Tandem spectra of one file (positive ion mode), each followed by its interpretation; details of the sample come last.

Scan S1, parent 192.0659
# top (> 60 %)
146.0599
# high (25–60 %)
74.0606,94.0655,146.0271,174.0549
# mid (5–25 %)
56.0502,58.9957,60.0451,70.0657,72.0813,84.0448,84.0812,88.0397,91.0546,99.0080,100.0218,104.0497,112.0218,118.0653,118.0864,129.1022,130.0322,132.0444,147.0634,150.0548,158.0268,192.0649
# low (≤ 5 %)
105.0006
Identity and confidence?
C10H10NO3+; most likely C10H9NO3 as [M+H]+. No structure assigned. Observed at 25 s.
Fragment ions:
- 56.0502 = C3H6N+
- 60.0451 = C2H6NO+
- 84.0448 = C4H6NO+
- 88.0397 = C3H6NO2+
- 91.0546 = C7H7+
- 94.0655 = C6H8N+
- 99.0080 = C4H3O3+
- 104.0497 = C7H6N+
- 118.0653 = C8H8N+
- 132.0444 = C8H6NO+
- 146.0599 = C9H8NO+
- 150.0548 = C8H8NO2+
- 174.0549 = C10H8NO2+
- 192.0649 = precursor
Possible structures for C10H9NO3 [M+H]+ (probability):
- 4-anilino-4-oxobut-2-enoic acid, O=C(O)C=CC(=O)Nc1ccccc1 0.41
- something else 0.59

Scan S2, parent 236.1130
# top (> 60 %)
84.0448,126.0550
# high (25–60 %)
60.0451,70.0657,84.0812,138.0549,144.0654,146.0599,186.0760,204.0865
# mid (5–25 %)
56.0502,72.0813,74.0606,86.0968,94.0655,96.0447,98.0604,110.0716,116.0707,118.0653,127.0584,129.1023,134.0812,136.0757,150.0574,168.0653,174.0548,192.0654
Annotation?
[M+H]+ of C9H17NO6; a weak lead is Methyl 2-acetamido-2-deoxy-glucopyranoside, COC1OC(CO)C(O)C(O)C1NC(C)=O or something close to it. Likely class: Organooxygen compounds. Observed at 25 s.
Fragment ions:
- 56.0502 = C3H6N+
- 60.0451 = C2H6NO+
- 70.0657 = C4H8N+
- 72.0813 = C4H10N+
- 74.0606 = C3H8NO+
- 84.0448 = C4H6NO+
- 84.0812 = C5H10N+
- 86.0968 = C5H12N+
- 94.0655 = C6H8N+
- 96.0447 = C5H6NO+
- 98.0604 = C5H8NO+
- 116.0707 = C5H10NO2+
- 118.0653 = C8H8N+
- 126.0550 = C6H8NO2+
- 134.0812 = C5H12NO3+
- 136.0757 = C8H10NO+
- 138.0549 = C7H8NO2+
- 144.0654 = C6H10NO3+
- 146.0599 = C9H8NO+
- 168.0653 = C8H10NO3+
- 186.0760 = C8H12NO4+
- 204.0865 = C8H14NO5+
Possible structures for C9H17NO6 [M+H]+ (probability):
- Methyl 2-acetamido-2-deoxy-glucopyranoside, COC1OC(CO)C(O)C(O)C1NC(C)=O 0.20
- COC1C(O)C(CO)OC(O)C1NC(C)=O 0.03
- something else 0.77

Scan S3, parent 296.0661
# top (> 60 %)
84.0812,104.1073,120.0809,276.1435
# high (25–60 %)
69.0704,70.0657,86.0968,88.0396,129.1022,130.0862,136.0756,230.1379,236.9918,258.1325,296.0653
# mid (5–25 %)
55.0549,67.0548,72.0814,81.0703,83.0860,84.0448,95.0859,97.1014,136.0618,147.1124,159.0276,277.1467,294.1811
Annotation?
[M+K]+ of C8H20NO6P, probably Glycero-3-phosphocholine, C[N+](C)(C)CCOP(=O)([O-])OCC(O)CO. Likely class: Glycerophospholipids. This ion alone may not settle the call. Observed at 26 s.
Fragment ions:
- 55.0549 = C4H7+
- 67.0548 = C5H7+
- 69.0704 = C5H9+
- 70.0657 = C4H8N+
- 72.0814 = C4H10N+
- 81.0703 = C6H9+
- 83.0860 = C6H11+
- 84.0448 = C4H6NO+
- 84.0812 = C5H10N+
- 86.0968 = C5H12N+
- 88.0396 = C3H6NO2+
- 95.0859 = C7H11+
- 97.1014 = C7H13+
- 104.1073 = C5H14NO+ choline
- 120.0809 = C8H10N+
- 130.0862 = C6H12NO2+
- 136.0756 = C8H10NO+
- 296.0653 = precursor

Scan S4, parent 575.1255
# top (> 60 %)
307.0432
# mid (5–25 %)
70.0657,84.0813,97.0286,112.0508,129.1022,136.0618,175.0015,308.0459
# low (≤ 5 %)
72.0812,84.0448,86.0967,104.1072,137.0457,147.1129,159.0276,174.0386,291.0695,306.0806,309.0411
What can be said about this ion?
Small ions: 112.0508 C4H6N3O+, 97.0286 C5H5O2+, 84.0813 C5H10N+, 70.0657 C4H8N+. Candidate ion formulas, none certain: C16H29N6O13P2+ (100% of fragment height). Observed at 26 s.

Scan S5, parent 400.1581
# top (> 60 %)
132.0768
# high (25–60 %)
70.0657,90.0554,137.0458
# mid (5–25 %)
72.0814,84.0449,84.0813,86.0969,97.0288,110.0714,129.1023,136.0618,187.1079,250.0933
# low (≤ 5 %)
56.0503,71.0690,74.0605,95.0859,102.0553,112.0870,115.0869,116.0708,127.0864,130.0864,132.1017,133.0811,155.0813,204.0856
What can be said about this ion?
Small ions: 110.0714 C5H8N3+, 97.0288 C5H5O2+, 90.0554 C3H8NO2+, 86.0969 C5H12N+, 84.0813 C5H10N+, 84.0449 C4H6NO+, 72.0814 C4H10N+, 70.0657 C4H8N+. Commonly read as 84.0813 (lysine or pipecolate immonium), 70.0657 (proline immonium), though other structures fit. Observed at 28 s.

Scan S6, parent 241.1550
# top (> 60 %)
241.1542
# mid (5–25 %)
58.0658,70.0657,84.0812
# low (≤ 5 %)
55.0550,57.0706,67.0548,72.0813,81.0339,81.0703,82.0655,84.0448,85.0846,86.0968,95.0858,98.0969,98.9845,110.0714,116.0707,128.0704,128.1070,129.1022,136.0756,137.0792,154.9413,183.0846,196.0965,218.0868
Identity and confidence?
Tentative composition C12H21N2O3+. Observed at 28 s.
Fragment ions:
- 55.0550 = C4H7+
- 57.0706 = C4H9+
- 58.0658 = C3H8N+
- 67.0548 = C5H7+
- 70.0657 = C4H8N+
- 72.0813 = C4H10N+
- 81.0339 = C5H5O+
- 81.0703 = C6H9+
- 82.0655 = C5H8N+
- 84.0448 = C4H6NO+
- 84.0812 = C5H10N+
- 86.0968 = C5H12N+
- 95.0858 = C7H11+
- 98.0969 = C6H12N+
- 116.0707 = C5H10NO2+
- 128.0704 = C6H10NO2+
- 128.1070 = C7H14NO+
- 129.1022 = C6H13N2O+
- 136.0756 = C8H10NO+
- 196.0965 = C10H14NO3+
- 241.1542 = precursor

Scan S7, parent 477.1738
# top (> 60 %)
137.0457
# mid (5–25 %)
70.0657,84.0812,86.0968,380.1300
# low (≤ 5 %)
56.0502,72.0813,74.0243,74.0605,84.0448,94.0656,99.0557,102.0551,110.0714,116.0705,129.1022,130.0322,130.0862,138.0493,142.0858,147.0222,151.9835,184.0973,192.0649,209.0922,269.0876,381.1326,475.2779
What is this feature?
Small ions: 86.0968 C5H12N+, 84.0812 C5H10N+, 70.0657 C4H8N+. Observed at 29 s.

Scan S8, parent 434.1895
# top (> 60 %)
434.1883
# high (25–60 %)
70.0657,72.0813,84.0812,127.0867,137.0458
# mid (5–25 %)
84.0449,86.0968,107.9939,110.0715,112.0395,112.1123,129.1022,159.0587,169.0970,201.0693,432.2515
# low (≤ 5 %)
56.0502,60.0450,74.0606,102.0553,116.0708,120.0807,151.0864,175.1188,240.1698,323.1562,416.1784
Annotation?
C17H32N5O4S2+; most likely C17H31N5O4S2 as [M+H]+. No structure assigned. This scan alone may not settle the call. Observed at 29 s.
Fragment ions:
- 56.0502 = C3H6N+
- 60.0450 = C2H6NO+
- 70.0657 = C4H8N+
- 72.0813 = C4H10N+
- 74.0606 = C3H8NO+
- 84.0449 = C4H6NO+
- 84.0812 = C5H10N+
- 86.0968 = C5H12N+
- 102.0553 = C4H8NO2+
- 107.9939 = C2H6NS2+
- 110.0715 = C5H8N3+
- 112.0395 = C5H6NO2+
- 112.1123 = C7H14N+
- 116.0708 = C5H10NO2+
- 120.0807 = C8H10N+
- 127.0867 = C6H11N2O+
- 129.1022 = C6H13N2O+
- 151.0864 = C8H11N2O+
- 159.0587 = C6H11N2OS+
- 169.0970 = C8H13N2O2+
- 175.1188 = C6H15N4O2+
- 201.0693 = C8H13N2O2S+
- 416.1784 = C17H30N5O3S2+
- 434.1883 = precursor

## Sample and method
Sample origin: Mus musculus
Mass spectrometer: Q Exactive Plus
Study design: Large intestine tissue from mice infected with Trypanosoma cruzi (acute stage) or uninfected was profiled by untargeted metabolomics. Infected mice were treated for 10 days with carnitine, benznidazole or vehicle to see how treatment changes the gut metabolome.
Intestine segment position: B
Treatment: vehicle
Time: 10 days of treatment
Health: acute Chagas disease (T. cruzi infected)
Material: large intestine tissue
Project: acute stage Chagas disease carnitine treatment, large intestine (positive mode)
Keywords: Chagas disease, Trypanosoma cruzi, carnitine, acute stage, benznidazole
